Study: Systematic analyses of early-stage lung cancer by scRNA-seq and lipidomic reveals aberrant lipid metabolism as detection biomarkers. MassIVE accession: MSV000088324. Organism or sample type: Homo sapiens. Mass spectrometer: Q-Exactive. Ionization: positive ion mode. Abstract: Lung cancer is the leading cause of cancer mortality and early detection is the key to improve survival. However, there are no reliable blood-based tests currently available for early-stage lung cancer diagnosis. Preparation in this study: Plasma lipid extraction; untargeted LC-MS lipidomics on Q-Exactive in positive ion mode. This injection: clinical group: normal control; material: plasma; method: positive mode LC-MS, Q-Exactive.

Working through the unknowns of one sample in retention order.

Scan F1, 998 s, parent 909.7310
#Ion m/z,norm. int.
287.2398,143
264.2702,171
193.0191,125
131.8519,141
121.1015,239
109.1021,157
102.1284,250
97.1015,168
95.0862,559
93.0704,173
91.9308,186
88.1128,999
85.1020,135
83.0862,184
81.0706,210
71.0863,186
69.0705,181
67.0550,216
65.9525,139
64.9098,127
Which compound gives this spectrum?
Best ion formula, uncertain: C56H102KO6+. Class: Glycerolipids. Another ion of the same compound would help confirm this.

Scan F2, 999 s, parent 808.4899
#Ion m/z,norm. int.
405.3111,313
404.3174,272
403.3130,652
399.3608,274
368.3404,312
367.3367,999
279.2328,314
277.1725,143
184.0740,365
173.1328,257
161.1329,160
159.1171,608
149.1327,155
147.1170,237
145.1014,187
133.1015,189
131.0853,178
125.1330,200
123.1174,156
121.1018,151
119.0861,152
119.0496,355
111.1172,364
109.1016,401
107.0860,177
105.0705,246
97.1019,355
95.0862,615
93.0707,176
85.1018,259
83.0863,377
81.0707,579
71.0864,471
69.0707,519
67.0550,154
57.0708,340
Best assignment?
Fragments with one fitting formula: 95.0862 C7H11+, 81.0707 C6H9+, 69.0707 C5H9+. No confident formula. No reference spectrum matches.

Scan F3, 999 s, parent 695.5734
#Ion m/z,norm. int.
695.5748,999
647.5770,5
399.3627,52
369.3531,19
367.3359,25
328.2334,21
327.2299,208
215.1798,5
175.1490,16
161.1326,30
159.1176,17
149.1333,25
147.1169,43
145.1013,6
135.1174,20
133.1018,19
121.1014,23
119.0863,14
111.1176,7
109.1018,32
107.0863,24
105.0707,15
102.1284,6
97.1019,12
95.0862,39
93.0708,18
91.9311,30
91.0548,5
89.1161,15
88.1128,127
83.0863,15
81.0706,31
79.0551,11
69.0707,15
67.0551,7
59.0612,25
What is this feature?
A weak lead: CE 20:4, C47H76O2, [M+Na]+.

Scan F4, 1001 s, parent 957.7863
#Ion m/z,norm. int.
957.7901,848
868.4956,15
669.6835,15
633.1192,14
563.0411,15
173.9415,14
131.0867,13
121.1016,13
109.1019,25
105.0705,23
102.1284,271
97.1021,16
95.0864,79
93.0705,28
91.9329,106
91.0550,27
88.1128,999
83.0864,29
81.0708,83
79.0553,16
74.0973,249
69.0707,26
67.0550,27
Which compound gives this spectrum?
Ion formula C61H106NaO6+; adduct and structure open. Another ion of the same compound would help confirm this. Some main peaks are unassigned, so the spectrum may be mixed.

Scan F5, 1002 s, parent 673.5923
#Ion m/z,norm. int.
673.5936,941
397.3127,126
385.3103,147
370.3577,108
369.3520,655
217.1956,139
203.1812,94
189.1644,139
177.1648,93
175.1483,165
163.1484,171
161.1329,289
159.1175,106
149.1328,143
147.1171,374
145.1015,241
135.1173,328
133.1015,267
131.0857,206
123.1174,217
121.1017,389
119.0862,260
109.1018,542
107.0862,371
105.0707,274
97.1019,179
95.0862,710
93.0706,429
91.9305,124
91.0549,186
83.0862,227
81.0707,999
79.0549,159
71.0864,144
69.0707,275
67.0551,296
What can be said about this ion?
Likely the lipid CE 20:4 (C47H76O2, [M+H]+).

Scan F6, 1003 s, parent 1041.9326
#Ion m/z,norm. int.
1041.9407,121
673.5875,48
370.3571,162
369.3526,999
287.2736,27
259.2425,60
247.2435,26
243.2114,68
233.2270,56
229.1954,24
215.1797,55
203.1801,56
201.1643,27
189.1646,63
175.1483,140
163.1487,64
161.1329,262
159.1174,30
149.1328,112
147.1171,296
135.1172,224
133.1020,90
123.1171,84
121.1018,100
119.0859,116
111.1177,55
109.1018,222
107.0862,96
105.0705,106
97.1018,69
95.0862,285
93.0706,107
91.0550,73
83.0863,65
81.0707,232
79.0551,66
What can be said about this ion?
Fragments with one fitting formula: 109.1018 C8H13+, 95.0862 C7H11+, 81.0707 C6H9+. No confident formula. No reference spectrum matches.

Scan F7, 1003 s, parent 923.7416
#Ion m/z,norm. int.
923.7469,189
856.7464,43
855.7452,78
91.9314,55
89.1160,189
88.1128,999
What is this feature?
Best ion formula, uncertain: C57H104KO6+. Another ion of the same compound would help confirm this. Some main peaks are unassigned, so the spectrum may be mixed.

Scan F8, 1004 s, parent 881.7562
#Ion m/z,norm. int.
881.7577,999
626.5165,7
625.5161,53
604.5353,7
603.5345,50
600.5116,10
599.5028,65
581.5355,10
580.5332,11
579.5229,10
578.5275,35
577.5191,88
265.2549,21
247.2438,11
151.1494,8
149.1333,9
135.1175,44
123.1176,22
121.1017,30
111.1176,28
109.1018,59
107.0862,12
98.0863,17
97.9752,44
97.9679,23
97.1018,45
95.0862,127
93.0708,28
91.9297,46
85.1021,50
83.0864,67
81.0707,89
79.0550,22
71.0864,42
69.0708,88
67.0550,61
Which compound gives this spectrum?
Assigned ions: 95.0862 C7H11+, 81.0707 C6H9+. Likely formula C55H102O6 ([M+Na]+, ion C55H102NaO6+). Class: Glycerolipids.

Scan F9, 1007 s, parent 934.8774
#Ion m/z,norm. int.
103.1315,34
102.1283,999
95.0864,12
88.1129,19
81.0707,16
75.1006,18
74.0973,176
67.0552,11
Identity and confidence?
Best ion formula, uncertain: C59H114NO6+. What was isolated is the M+2 isotope of that ion.

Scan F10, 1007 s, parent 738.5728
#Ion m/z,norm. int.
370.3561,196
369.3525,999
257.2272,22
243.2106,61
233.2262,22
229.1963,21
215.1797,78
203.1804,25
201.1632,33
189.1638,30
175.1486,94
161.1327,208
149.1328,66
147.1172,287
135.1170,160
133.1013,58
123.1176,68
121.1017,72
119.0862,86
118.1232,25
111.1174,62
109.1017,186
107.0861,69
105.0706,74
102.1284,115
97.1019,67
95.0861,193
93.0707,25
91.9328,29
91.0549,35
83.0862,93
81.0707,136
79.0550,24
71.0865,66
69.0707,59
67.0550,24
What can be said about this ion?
Fragments with one fitting formula: 109.1017 C8H13+, 95.0861 C7H11+, 81.0707 C6H9+. No confident formula. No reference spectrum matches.

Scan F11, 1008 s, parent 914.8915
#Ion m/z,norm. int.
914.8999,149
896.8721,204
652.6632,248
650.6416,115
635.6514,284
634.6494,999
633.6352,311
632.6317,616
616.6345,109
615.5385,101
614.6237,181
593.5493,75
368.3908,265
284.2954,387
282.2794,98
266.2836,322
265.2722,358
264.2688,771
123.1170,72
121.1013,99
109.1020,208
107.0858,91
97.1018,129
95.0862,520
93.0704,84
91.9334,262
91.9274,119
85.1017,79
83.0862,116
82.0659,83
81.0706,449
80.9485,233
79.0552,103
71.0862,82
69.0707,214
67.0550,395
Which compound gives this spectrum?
Best ion formula, uncertain: C60H116NO4+. This scan alone may not settle the call.
Ranked candidates for C60H115NO4 [M+H]+: CCCCCCCCC=CCCCCCCCC(=O)OCC(NC(=O)CCCCCCCCCCCCCCCCCCCCCCC)C(O)C=CCCCCCCCCCCCCC (in silico) 0.11; other 0.89

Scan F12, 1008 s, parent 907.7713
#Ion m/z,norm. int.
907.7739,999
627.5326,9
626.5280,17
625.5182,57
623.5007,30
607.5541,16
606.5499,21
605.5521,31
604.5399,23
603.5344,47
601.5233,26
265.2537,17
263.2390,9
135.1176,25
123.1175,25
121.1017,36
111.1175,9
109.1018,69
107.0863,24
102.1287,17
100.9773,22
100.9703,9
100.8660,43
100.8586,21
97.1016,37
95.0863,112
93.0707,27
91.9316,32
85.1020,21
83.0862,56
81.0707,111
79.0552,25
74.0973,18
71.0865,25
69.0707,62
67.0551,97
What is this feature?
Likely formula C57H104O6 ([M+Na]+, ion C57H104NaO6+). Class: Glycerolipids.

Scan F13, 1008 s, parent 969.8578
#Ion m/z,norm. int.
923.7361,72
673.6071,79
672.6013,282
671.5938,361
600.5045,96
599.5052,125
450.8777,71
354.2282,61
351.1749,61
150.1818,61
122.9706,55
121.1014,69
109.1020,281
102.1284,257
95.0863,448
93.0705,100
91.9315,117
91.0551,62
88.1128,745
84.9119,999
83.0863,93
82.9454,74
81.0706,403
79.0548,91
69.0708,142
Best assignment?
Ion formula C61H113N2O6+; adduct and structure open. Another ion of the same compound would help confirm this.

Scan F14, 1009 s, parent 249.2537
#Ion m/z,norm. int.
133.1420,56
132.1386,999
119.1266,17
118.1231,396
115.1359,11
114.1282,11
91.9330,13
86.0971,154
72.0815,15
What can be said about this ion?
Fragments with one fitting formula: 132.1386 C7H18NO+, 118.1231 C6H16NO+. No confident formula. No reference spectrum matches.

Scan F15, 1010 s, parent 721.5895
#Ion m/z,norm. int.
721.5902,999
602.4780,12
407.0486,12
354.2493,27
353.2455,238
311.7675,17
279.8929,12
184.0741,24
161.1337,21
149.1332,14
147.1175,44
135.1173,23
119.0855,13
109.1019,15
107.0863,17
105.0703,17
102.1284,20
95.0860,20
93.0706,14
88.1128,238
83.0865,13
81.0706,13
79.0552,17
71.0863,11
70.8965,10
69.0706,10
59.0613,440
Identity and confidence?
Best ion formula, uncertain: C49H78NaO2+.

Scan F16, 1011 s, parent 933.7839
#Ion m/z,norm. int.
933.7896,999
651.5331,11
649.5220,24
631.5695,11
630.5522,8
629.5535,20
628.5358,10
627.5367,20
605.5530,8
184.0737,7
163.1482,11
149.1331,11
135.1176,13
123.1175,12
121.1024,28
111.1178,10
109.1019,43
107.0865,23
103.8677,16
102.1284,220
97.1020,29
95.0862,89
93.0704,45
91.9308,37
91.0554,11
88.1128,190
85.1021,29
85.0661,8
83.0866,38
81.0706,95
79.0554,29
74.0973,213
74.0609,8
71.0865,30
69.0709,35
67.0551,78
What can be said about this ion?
Assigned ions: 95.0862 C7H11+, 81.0706 C6H9+, 67.0551 C5H7+. Best ion formula, uncertain: C59H106NaO6+.
